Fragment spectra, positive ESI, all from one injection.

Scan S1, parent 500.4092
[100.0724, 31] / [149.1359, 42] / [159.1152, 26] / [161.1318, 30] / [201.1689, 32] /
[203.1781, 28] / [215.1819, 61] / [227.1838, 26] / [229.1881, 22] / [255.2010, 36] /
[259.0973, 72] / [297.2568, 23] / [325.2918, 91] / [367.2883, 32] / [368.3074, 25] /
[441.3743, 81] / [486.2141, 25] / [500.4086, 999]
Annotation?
Best ion formula, uncertain: C32H54NO3+. It comes off at 8.6 min.

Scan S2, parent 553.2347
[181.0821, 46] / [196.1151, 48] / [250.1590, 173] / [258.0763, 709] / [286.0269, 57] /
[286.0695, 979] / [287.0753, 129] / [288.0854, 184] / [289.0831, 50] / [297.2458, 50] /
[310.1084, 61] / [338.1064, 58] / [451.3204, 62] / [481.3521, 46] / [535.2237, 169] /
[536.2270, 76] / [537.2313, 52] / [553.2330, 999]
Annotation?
Formula candidates: C30H37N2O6S+ 0.32; C33H33N2O6+ 0.17. Mass differences fit H2O to 535.2237. It comes off at 8.5 min.

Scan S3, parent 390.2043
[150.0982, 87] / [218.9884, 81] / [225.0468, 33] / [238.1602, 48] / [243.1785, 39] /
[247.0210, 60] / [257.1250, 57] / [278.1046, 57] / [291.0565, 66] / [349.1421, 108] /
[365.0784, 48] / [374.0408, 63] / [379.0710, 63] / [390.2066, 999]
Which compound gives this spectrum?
Best ion formula, uncertain: C23H29NNaO3+. This ion alone may not settle the call. It comes off at 8.5 min.

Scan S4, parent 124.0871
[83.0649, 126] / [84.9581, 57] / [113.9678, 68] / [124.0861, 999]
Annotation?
Best ion formula, uncertain: C6H10N3+. It comes off at 8.5 min.

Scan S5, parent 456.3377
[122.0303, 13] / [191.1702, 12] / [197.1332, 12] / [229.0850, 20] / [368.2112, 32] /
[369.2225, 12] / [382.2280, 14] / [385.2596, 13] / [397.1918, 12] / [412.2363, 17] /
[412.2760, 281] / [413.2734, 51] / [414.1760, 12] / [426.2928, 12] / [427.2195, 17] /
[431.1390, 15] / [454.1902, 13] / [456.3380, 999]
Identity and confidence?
[M]+ of C31H42N3, probably ethyl violet, CCN(CC)c1ccc(C(=C2C=CC(=[N+](CC)CC)C=C2)c2ccc(N(CC)CC)cc2)cc1. It comes off at 8.5 min.
Assigned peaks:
  m/z 456.3380 precursor
  m/z 426.2928 C29H36N3+ (C2H6 lost)
  m/z 412.2760 C28H34N3+ (C3H8 lost)
  m/z 197.1332 C15H17+
Candidates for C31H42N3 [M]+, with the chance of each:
  ethyl violet, CCN(CC)c1ccc(C(=C2C=CC(=[N+](CC)CC)C=C2)c2ccc(N(CC)CC)cc2)cc1 0.77
  not listed 0.23

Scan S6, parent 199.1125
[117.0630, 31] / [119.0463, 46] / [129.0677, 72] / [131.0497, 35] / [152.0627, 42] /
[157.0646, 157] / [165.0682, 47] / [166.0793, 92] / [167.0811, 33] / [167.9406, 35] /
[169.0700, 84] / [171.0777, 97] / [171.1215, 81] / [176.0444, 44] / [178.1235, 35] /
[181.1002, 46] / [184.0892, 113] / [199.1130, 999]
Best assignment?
Best ion formula, uncertain: C14H15O+. It comes off at 8.7 min.

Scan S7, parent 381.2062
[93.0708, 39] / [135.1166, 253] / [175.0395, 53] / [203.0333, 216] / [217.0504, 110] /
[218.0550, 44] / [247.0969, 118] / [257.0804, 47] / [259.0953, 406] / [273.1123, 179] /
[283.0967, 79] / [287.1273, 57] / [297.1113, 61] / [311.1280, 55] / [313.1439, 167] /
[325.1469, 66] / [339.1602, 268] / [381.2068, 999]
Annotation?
C24H29O4+; most likely C24H28O4 as [M+H]+. No structure assigned. It comes off at 8.6 min.
Assigned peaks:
  m/z 381.2068 precursor
  m/z 339.1602 C21H23O4+ (C3H6 lost)
  m/z 325.1469 C20H21O4+ (C4H8 lost)
  m/z 313.1439 C19H21O4+ (C5H8 lost)
  m/z 311.1280 C19H19O4+ (C5H10 lost)
  m/z 297.1113 C18H17O4+ (C6H12 lost)
  m/z 287.1273 C17H19O4+ (C7H10 lost)
  m/z 283.0967 C17H15O4+ (C7H14 lost)
  m/z 273.1123 C16H17O4+
  m/z 259.0953 C15H15O4+
  m/z 257.0804 C15H13O4+
  m/z 247.0969 C14H15O4+
  m/z 217.0504 C12H9O4+
  m/z 203.0333 C11H7O4+
  m/z 175.0395 C10H7O3+
  m/z 135.1166 C10H15+
  m/z 93.0708 C7H9+
Candidates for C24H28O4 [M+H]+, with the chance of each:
  Kinocoumarin, C=CC(C)(C)C1=Cc2c(c(C(C)(C)C=C)c3oc(=O)ccc3c2O)OC1(C)C 0.08
  Clausarin, C=CC(C)(C)c1cc2c(O)c3c(c(C(C)(C)C=C)c2oc1=O)OC(C)(C)C=C3 0.06
  not listed 0.86

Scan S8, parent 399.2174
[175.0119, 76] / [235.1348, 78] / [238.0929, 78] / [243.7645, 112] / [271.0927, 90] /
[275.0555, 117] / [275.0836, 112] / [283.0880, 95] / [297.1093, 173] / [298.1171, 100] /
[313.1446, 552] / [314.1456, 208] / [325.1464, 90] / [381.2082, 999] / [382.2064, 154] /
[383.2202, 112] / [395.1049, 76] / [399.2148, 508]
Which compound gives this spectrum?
Best ion formula, uncertain: C24H31O5+. It comes off at 8.5 min.
Assigned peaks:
  m/z 399.2148 precursor
  m/z 381.2082 C24H29O4+ (H2O lost)
  m/z 325.1464 C20H21O4+ (C4H10O lost)
  m/z 313.1446 C19H21O4+ (C5H10O lost)
  m/z 235.1348 C14H19O3+

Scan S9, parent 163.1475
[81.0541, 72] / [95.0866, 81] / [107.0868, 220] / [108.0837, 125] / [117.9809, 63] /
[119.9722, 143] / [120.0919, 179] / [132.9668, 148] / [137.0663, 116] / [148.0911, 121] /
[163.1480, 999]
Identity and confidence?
Best ion formula, uncertain: C12H19+. Possibly formed in the source. It comes off at 8.6 min.

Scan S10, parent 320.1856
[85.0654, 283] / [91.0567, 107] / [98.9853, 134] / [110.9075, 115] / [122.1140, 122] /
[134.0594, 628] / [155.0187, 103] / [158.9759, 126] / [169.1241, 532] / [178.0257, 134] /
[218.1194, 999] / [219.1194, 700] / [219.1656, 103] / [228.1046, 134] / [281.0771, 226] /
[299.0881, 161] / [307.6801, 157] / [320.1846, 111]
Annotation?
Best ion formula, uncertain: C18H26NO4+. It comes off at 8.6 min.
Assigned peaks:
  m/z 320.1846 precursor
  m/z 218.1194 C13H16NO2+
  m/z 169.1241 C10H17O2+
  m/z 134.0594 C8H8NO+
  m/z 85.0654 C5H9O+

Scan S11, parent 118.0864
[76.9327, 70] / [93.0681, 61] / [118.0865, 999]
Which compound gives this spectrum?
The ion is C5H12NO2+. This scan alone may not settle the call. It comes off at 8.6 min.

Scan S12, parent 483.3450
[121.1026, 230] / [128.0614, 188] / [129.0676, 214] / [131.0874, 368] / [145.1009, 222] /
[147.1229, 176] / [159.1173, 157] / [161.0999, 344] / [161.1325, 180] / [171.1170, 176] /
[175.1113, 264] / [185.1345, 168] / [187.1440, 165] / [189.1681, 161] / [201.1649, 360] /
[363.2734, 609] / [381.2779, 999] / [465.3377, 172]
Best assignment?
The ion is C31H47O4+. This scan alone may not settle the call. Much of the strong signal is not assigned to this ion. It comes off at 8.7 min.

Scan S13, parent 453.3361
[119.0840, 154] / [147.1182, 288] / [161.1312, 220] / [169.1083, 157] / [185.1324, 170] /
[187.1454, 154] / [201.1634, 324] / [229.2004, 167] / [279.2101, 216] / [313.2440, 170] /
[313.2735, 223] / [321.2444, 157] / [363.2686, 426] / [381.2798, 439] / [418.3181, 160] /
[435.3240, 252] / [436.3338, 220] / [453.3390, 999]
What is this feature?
The ion is C30H45O3+. It comes off at 8.7 min.

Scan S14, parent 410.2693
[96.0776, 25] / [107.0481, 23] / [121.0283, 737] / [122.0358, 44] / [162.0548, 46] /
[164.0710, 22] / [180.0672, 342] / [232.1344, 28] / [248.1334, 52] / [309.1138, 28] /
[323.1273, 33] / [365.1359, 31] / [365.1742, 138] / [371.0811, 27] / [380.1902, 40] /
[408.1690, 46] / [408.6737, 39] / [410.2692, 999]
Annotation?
Best ion formula, uncertain: C26H36NO3+. It comes off at 8.9 min.
Assigned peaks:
  m/z 410.2692 precursor
  m/z 180.0672 C9H10NO3+
  m/z 162.0548 C9H8NO2+
  m/z 121.0283 C7H5O2+

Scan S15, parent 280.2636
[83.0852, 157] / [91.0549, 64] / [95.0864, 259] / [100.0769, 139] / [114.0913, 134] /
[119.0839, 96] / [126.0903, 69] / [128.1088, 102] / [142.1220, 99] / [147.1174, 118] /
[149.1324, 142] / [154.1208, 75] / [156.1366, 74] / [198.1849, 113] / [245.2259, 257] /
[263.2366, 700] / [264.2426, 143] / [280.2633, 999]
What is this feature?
Probably FA 18:2 amide, C18H33NO, as [M+H]+. It comes off at 8.7 min.
Assigned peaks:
  m/z 280.2633 precursor
  m/z 263.2366 C18H31O+ (NH3 lost)
  m/z 245.2259 C18H29+ (H2O + NH3 lost)
  m/z 198.1849 C12H24NO+ (C6H10 lost)
  m/z 149.1324 C11H17+
  m/z 147.1174 C11H15+
  m/z 142.1220 C8H16NO+
  m/z 126.0903 C7H12NO+
  m/z 114.0913 C6H12NO+
  m/z 100.0769 C5H10NO+
  m/z 95.0864 C7H11+
  m/z 91.0549 C7H7+
  m/z 83.0852 C6H11+

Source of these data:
Species: Citrus sinensis
MS platform: maXis 4G
Preparation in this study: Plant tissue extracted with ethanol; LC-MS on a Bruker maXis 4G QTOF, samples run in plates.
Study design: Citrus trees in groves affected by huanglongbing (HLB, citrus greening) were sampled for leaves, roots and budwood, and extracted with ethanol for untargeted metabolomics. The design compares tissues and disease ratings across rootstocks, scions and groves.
Genotype: rootstock: Swingle
Strain: Valencia
Material: Roots
Hlb disease rating: 2
Health: Unclassified
Study: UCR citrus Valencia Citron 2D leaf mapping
